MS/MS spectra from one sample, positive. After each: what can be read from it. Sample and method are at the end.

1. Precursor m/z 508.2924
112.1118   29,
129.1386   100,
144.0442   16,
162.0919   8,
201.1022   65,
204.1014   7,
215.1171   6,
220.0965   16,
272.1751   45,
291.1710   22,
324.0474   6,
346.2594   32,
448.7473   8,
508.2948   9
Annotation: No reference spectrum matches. Formula: undetermined. By mass alone: 129.1386 C7H17N2+, 112.1118 C7H14N+. Observed at 2.9 min.

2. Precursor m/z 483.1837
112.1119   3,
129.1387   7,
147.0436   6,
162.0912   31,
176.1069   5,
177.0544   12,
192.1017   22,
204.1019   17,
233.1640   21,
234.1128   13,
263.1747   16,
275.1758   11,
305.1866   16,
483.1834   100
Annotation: Ion formula C21H32NaO11+; adduct and structure open. This ion alone may not settle the call. Observed at 2.7 min.

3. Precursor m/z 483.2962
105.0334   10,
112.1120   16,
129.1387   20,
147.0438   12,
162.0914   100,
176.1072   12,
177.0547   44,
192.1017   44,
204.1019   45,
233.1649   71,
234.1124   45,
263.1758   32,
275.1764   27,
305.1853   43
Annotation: Ion formula probably C27H39N4O4+. This ion alone may not settle the call. (p = 0.54). Observed at 2.6 min.
Fragment ions: 305.1853: C17H25N2O3+ | 263.1758: C15H23N2O2+ | 234.1124: C13H16NO3+ | 233.1649: C14H21N2O+ | 204.1019: C12H14NO2+ | 192.1017: C11H14NO2+ | 177.0547: C10H9O3+ | 176.1072: C11H14NO+ | 162.0914: C10H12NO+ | 147.0438: C9H7O2+ | 129.1387: C7H17N2+ | 112.1120: C7H14N+ | 105.0334: C7H5O+

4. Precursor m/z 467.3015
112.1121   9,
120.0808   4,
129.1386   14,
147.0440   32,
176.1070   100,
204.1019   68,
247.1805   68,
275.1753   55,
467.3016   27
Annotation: Ion formula probably C27H39N4O3+. (p = 0.56). Observed at 2.6 min.
Fragment ions: 467.3016: precursor | 275.1753: C16H23N2O2+ | 247.1805: C15H23N2O+ | 204.1019: C12H14NO2+ | 176.1070: C11H14NO+ | 147.0440: C9H7O2+ | 129.1386: C7H17N2+ | 112.1121: C7H14N+

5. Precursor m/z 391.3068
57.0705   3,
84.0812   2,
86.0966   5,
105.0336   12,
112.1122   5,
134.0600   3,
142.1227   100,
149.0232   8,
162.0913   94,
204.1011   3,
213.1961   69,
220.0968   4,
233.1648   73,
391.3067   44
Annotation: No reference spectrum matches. Tentative formulas, best first: C22H39N4O2+, score 0.77. The first would be C22H38N4O2 as [M+H]+. Under C22H39N4O2+: assigned ions: 233.1648 C14H21N2O+, 213.1961 C12H25N2O+, 162.0913 C10H12NO+, 142.1227 C8H16NO+, 112.1122 C7H14N+, 105.0336 C7H5O+, 86.0966 C5H12N+. Observed at 2.4 min.

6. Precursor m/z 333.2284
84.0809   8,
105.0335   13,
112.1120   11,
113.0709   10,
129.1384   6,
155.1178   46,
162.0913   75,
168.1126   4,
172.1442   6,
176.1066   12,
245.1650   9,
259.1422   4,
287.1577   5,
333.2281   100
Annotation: Ion formula probably C18H29N4O2+. This ion alone may not settle the call. (p = 0.62). Observed at 2.7 min.
Fragment ions: 333.2281: precursor | 245.1650: C15H21N2O+ (C3H8N2O lost) | 176.1066: C11H14NO+ | 172.1442: C8H18N3O+ | 168.1126: C8H14N3O+ | 162.0913: C10H12NO+ | 155.1178: C8H15N2O+ | 129.1384: C7H17N2+ | 113.0709: C5H9N2O+ | 112.1120: C7H14N+ | 105.0335: C7H5O+ | 84.0809: C5H10N+

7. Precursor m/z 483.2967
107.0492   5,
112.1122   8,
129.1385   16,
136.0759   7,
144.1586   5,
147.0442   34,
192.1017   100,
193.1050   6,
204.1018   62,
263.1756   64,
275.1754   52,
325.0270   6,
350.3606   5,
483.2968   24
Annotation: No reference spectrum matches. Tentative formulas, best first: C27H39N4O4+, score 0.33. By mass alone: 136.0759 C8H10NO+, 129.1385 C7H17N2+, 112.1122 C7H14N+. Observed at 2.2 min.

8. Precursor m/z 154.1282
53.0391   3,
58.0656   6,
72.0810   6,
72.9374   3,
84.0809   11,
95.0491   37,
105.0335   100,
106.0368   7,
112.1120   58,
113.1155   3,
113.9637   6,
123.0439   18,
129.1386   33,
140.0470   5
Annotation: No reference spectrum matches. Formula: undetermined. Observed at 2.7 min.

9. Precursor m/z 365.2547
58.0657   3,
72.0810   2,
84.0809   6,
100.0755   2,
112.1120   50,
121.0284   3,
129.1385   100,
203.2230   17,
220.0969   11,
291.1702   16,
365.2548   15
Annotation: C19H33N4O3+; most likely C19H32N4O3 as [M+H]+. No structure assigned. (p = 0.76). Observed at 2.3 min.
Fragment ions: 365.2548: precursor | 291.1702: C16H23N2O3+ (C3H10N2 lost) | 220.0969: C12H14NO3+ | 203.2230: C10H27N4+ | 129.1385: C7H17N2+ | 112.1120: C7H14N+ | 84.0809: C5H10N+

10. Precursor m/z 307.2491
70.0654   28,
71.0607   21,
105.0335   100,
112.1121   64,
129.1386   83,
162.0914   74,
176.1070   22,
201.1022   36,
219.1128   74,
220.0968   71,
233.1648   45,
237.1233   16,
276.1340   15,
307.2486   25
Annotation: C17H31N4O+; most likely C17H30N4O as [M+H]+. No structure assigned. Class: Benzene and substituted derivatives. (p = 0.86). Observed at 2.2 min.
Candidates for C17H30N4O [M+H]+, with the chance of each: N-[3-[4-(3-aminopropylamino)butylamino]propyl]benzamide, NCCCNCCCCNCCCNC(=O)c1ccccc1 (in silico): 0.21 | not listed: 0.79
Fragment ions: 307.2486: precursor | 233.1648: C14H21N2O+ (C3H10N2 lost) | 176.1070: C11H14NO+ | 162.0914: C10H12NO+ | 129.1386: C7H17N2+ | 112.1121: C7H14N+ | 105.0335: C7H5O+ | 71.0607: C3H7N2+ | 70.0654: C4H8N+

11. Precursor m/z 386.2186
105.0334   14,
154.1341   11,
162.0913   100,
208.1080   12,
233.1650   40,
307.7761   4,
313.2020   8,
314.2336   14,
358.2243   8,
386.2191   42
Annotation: C20H28N5O3+; most likely C20H27N5O3 as [M+H]+. No structure assigned. (p = 0.81). Observed at 2.2 min.
Fragment ions: 386.2191: precursor | 358.2243: C19H28N5O2+ (CO lost) | 314.2336: C18H28N5+ (C2O3 lost) | 313.2020: C18H25N4O+ (C2H3NO2 lost) | 233.1650: C14H21N2O+ | 208.1080: C10H14N3O2+ | 162.0913: C10H12NO+ | 154.1341: C8H16N3+ | 105.0334: C7H5O+

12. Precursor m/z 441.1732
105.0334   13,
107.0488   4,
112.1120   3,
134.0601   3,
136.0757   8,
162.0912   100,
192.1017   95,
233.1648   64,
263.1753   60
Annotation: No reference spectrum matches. Formula: undetermined. By mass alone: 136.0757 C8H10NO+. Observed at 2.3 min.

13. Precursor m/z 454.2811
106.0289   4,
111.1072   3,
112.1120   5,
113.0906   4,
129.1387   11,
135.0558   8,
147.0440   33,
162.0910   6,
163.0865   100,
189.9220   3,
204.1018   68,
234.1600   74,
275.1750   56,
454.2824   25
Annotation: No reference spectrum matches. Tentative formulas, best first: C25H36N5O3+, score 0.79. The first would be C25H35N5O3 as [M+H]+. Under C25H36N5O3+: fragment formulas: 275.1750 C16H23N2O2+, 234.1600 C13H20N3O+, 204.1018 C12H14NO2+, 163.0865 C9H11N2O+, 162.0910 C10H12NO+, 147.0440 C9H7O2+, 135.0558 C7H7N2O+, 129.1387 C7H17N2+, 112.1120 C7H14N+. Observed at 2.4 min.

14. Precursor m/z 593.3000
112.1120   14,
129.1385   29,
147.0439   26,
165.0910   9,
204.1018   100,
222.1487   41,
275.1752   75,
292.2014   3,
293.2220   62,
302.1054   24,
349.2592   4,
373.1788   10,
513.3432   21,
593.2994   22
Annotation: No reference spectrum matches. Tentative formulas, best first: C29H45N4O7S+, score 0.26. Neutral losses: SO3 to 513.3432. By mass alone: 129.1385 C7H17N2+, 112.1120 C7H14N+. Observed at 3.0 min.

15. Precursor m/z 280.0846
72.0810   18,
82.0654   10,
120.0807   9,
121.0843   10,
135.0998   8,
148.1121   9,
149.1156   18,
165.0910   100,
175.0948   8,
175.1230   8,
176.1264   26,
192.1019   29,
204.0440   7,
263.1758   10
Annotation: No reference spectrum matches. Tentative formulas, best first: C13H15ClN3O2+, score 0.50. By mass alone: 165.0910 C10H13O2+, 148.1121 C10H14N+, 120.0807 C8H10N+, 82.0654 C5H8N+, 72.0810 C4H10N+. Observed at 2.5 min.

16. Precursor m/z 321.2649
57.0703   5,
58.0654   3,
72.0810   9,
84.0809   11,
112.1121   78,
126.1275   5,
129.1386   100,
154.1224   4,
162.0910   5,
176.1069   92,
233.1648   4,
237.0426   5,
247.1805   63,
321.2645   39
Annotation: Tentatively NCCCNCCCCNCCCNC(=O)Cc1ccccc1 (C18H32N4O, [M+H]+). Class: Benzene and substituted derivatives. (p = 0.70). Observed at 2.5 min.
Candidates for C18H32N4O [M+H]+, with the chance of each: NCCCNCCCCNCCCNC(=O)Cc1ccccc1: 0.70 | not listed: 0.30
Fragment ions: 321.2645: precursor | 247.1805: C15H23N2O+ (C3H10N2 lost) | 233.1648: C14H21N2O+ (C4H12N2 lost) | 176.1069: C11H14NO+ | 162.0910: C10H12NO+ | 154.1224: C9H16NO+ | 129.1386: C7H17N2+ | 126.1275: C8H16N+ | 112.1121: C7H14N+ | 84.0809: C5H10N+ | 72.0810: C4H10N+ | 57.0703: C4H9+

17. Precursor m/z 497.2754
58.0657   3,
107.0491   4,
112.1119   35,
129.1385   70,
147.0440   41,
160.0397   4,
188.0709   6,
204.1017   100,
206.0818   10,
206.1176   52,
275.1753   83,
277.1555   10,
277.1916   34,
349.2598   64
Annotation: Ion formula probably C27H37N4O5+. This ion alone may not settle the call. (p = 0.57). Observed at 2.4 min.
Fragment ions: 349.2598: C19H33N4O2+ | 277.1916: C16H25N2O2+ | 277.1555: C15H21N2O3+ | 275.1753: C16H23N2O2+ | 206.1176: C12H16NO2+ | 206.0818: C11H12NO3+ | 204.1017: C12H14NO2+ | 188.0709: C11H10NO2+ | 147.0440: C9H7O2+ | 129.1385: C7H17N2+ | 112.1119: C7H14N+

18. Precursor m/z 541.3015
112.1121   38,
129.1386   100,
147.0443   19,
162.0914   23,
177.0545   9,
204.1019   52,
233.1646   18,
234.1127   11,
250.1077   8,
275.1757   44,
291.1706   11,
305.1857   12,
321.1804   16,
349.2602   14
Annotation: C29H41N4O6+; most likely C29H40N4O6 as [M+H]+. No structure assigned. (p = 0.74). Observed at 2.4 min.
Candidates for C29H40N4O6 [M+H]+, with the chance of each: COc1cc(C=CC(=O)N(CCCNCCCCNCCCN)C(=O)C=Cc2ccc(O)c(O)c2)ccc1O: 0.15 | not listed: 0.85
Fragment ions: 349.2602: C19H33N4O2+ | 321.1804: C17H25N2O4+ | 305.1857: C17H25N2O3+ | 291.1706: C16H23N2O3+ | 275.1757: C16H23N2O2+ | 250.1077: C13H16NO4+ | 234.1127: C13H16NO3+ | 233.1646: C14H21N2O+ | 204.1019: C12H14NO2+ | 177.0545: C10H9O3+ | 162.0914: C10H12NO+ | 147.0443: C9H7O2+ | 129.1386: C7H17N2+ | 112.1121: C7H14N+

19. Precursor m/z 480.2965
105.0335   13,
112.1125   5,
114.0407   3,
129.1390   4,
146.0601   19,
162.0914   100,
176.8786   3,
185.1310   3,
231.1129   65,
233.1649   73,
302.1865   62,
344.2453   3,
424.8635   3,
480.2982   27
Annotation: C27H38N5O3+; most likely C27H37N5O3 as [M+H]+. No structure assigned. (p = 0.70). Observed at 2.5 min.
Candidates for C27H37N5O3 [M+H]+, with the chance of each: O=C(Cc1c[nH]c2ccc(O)cc12)NCCCNCCCCNCCCNC(=O)c1ccccc1 (in silico): 0.13 | not listed: 0.87
Fragment ions: 480.2982: precursor | 302.1865: C17H24N3O2+ | 233.1649: C14H21N2O+ | 231.1129: C13H15N2O2+ | 162.0914: C10H12NO+ | 146.0601: C9H8NO+ | 112.1125: C7H14N+ | 105.0335: C7H5O+

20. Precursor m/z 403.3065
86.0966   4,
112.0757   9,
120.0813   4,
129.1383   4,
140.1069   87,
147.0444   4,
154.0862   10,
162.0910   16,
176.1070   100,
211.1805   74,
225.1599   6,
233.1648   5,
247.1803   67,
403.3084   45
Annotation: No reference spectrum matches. Tentative formulas, best first: C23H39N4O2+, score 0.82. The first would be C23H38N4O2 as [M+H]+. Under C23H39N4O2+: fragments: 247.1803 C15H23N2O+, 233.1648 C14H21N2O+, 225.1599 C12H21N2O2+, 211.1805 C12H23N2O+, 176.1070 C11H14NO+, 162.0910 C10H12NO+, 154.0862 C8H12NO2+, 147.0444 C9H7O2+, 140.1069 C8H14NO+, 112.0757 C6H10NO+, 86.0966 C5H12N+. Observed at 2.4 min.

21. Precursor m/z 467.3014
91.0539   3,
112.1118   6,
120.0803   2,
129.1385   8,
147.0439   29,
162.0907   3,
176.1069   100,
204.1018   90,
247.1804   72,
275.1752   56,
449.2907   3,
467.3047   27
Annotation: Ion formula probably C27H39N4O3+. (p = 0.56). Observed at 3.0 min.
Fragment ions: 467.3047: precursor | 275.1752: C16H23N2O2+ | 247.1804: C15H23N2O+ | 204.1018: C12H14NO2+ | 176.1069: C11H14NO+ | 147.0439: C9H7O2+ | 129.1385: C7H17N2+ | 112.1118: C7H14N+

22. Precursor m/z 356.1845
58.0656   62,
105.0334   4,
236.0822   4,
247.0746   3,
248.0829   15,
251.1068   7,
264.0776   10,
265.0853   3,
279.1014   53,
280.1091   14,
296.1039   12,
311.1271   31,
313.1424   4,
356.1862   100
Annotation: Tentatively COc1cc2c(cc1OC)-c1c(O)c(OC)cc3c1C(C2)[N+](C)(C)CC3 or a related isomer (C21H26NO4, [M]+). (p = 0.52). Observed at 3.0 min.
Candidates for C21H26NO4 [M]+, with the chance of each: Xanthoplanine, COc1cc2c(cc1O)CC1c3c(cc(OC)c(OC)c3-2)CC[N+]1(C)C: 0.21 | Menisperine, COc1ccc2c(c1O)-c1c(OC)c(OC)cc3c1C(C2)[N+](C)(C)CC3: 0.16 | COc1cc2c(cc1OC)-c1c(O)c(OC)cc3c1C(C2)[N+](C)(C)CC3: 0.06 | N-Methylcorydine, COc1cc2c3c(c1O)-c1c(ccc(OC)c1OC)CC3[N+](C)(C)CC2: 0.06 | COc1ccc2c(c1O)-c1c(OC)c(OC)cc3c1C(C2)C[N+](C)(C)C3: 0.03 | not listed: 0.48
Fragment ions: 356.1862: precursor | 313.1424: C19H21O4+ (C2H5N lost) | 311.1271: C19H19O4+ (C2H7N lost) | 296.1039: C18H16O4+• | 280.1091: C18H16O3+• | 279.1014: C18H15O3+ (C3H11NO lost) | 251.1068: C17H15O2+ | 105.0334: C7H5O+ | 58.0656: C3H8N+

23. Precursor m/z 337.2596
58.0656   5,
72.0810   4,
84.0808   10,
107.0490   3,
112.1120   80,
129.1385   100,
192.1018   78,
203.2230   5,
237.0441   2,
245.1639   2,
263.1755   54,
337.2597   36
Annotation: Tentatively NCCCNCCCCNCCCNC(=O)Cc1ccccc1O or a related isomer (C18H32N4O2, [M+H]+). (p = 0.50). Observed at 2.6 min.
Candidates for C18H32N4O2 [M+H]+, with the chance of each: NCCCNCCCCNCCCNC(=O)Cc1ccc(O)cc1: 0.21 | NCCCNCCCCNCCCNC(=O)Cc1ccccc1O: 0.11 | NCCCNCCCCNCCCNC(=O)Cc1cccc(O)c1: 0.07 | not listed: 0.61
Fragment ions: 337.2597: precursor | 263.1755: C15H23N2O2+ (C3H10N2 lost) | 203.2230: C10H27N4+ | 192.1018: C11H14NO2+ | 129.1385: C7H17N2+ | 112.1120: C7H14N+ | 84.0808: C5H10N+ | 72.0810: C4H10N+ | 58.0656: C3H8N+

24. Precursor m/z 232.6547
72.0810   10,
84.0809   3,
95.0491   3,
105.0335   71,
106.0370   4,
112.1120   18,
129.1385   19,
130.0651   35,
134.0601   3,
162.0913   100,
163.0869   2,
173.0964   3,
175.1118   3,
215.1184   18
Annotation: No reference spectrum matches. Formula: undetermined. Observed at 2.9 min.

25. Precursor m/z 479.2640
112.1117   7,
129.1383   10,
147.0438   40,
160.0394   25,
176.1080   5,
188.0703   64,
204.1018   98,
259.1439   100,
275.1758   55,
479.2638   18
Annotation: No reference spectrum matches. Formula: undetermined. By mass alone: 129.1383 C7H17N2+, 112.1117 C7H14N+. Observed at 3.0 min.

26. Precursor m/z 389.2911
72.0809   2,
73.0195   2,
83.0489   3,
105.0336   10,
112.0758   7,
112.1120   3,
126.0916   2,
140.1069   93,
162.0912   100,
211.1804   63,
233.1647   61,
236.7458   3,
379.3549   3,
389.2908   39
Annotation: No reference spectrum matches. Tentative formulas, best first: C22H37N4O2+, score 0.79. The first would be C22H36N4O2 as [M+H]+. Under C22H37N4O2+: assigned ions: 233.1647 C14H21N2O+, 211.1804 C12H23N2O+, 162.0912 C10H12NO+, 140.1069 C8H14NO+, 112.0758 C6H10NO+, 105.0336 C7H5O+. Observed at 2.3 min.

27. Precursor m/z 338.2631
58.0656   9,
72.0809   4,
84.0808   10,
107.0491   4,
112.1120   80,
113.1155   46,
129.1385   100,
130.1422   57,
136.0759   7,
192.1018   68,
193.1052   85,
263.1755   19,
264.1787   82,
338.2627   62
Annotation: Ion formula C18H33N4O2+; adduct and structure open. What was isolated is the M+1 isotope of that ion. Observed at 2.3 min.

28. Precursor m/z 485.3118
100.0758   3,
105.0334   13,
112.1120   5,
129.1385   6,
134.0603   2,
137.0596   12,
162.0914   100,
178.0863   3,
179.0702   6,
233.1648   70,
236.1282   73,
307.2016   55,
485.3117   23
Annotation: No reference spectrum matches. Tentative formulas, best first: C27H41N4O4+, score 0.32. By mass alone: 129.1385 C7H17N2+, 112.1120 C7H14N+. Observed at 2.6 min.

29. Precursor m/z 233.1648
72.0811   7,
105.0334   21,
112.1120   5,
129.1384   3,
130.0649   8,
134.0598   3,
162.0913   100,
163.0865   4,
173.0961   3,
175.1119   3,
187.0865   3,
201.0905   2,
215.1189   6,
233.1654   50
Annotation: Tentatively N-(3-pyrrolidin-1-ylpropyl)benzamide, O=C(NCCCN1CCCC1)c1ccccc1 (C14H20N2O, [M+H]+). Class: Benzene and substituted derivatives. (p = 0.59). Observed at 2.8 min.
Candidates for C14H20N2O [M+H]+, with the chance of each: N-(3-pyrrolidin-1-ylpropyl)benzamide, O=C(NCCCN1CCCC1)c1ccccc1: 0.59 | not listed: 0.41
Fragment ions: 233.1654: precursor | 162.0913: C10H12NO+ (C4H9N lost) | 130.0649: C9H8N+ | 112.1120: C7H14N+ | 105.0334: C7H5O+ | 72.0811: C4H10N+

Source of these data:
Source given for the study: environmental samples
Acquired on: Q Exactive
Preparation in this study: Extraction in 7:3 MeOH:water (bulk) or 9:1 ethanol:water (swabs), Oasis HLB SPE, Vanquish UHPLC Kinetex C18, Q Exactive positive-mode DDA.
Method: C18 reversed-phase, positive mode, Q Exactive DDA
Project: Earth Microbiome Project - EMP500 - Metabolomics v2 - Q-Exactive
